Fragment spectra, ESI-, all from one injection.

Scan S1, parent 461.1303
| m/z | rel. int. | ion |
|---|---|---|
| 59.0138 | 11 | C2H3O2- |
| 71.0139 | 8 | C3H3O2- |
| 73.0294 | 4 | C3H5O2- |
| 85.0295 | 5 | C4H5O2- |
| 89.0245 | 2 | C3H5O3- |
| 101.0245 | 4 | C4H5O3- |
| 108.0218 | 40 | C6H4O2-• |
| 109.0297 | 32 | C6H5O2- |
| 125.0246 | 5 | C6H5O3- |
| 137.0245 | 2 | C7H5O3- |
| 152.0116 | 55 | C7H4O4-• |
| 153.0196 | 16 | C7H5O4- |
| 169.0142 | 4 | C7H5O5- |
| 461.1304 | 100 | C19H25O13- (precursor) |
Call: Tentatively CC1OC(OC2C(Oc3ccc(O)c(C(=O)O)c3)OC(CO)C(O)C2O)C(O)C(O)C1O or a related isomer (C19H26O13, [M-H]-). Collision energy 27.5.

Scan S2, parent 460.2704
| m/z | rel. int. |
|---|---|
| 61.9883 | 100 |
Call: Ion formula probably C26H38NO6-. Collision energy 27.5.

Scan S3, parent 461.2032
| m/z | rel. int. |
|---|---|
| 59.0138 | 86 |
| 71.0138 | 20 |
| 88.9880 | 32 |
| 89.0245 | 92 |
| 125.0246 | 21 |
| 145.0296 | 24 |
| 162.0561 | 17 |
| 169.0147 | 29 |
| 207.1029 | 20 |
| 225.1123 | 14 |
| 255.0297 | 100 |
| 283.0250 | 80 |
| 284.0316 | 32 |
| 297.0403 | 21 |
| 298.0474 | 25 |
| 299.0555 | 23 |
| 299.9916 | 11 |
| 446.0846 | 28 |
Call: Ion formula C21H33O11-; adduct and structure open. Collision energy 27.5.

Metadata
Source given for the study: Toxicodendron succedaneum
Mass spectrometer: Q Exactive
Data set: Reference metabolome of Toxicodendron succedaneum, several tissues, redundant spectra removed
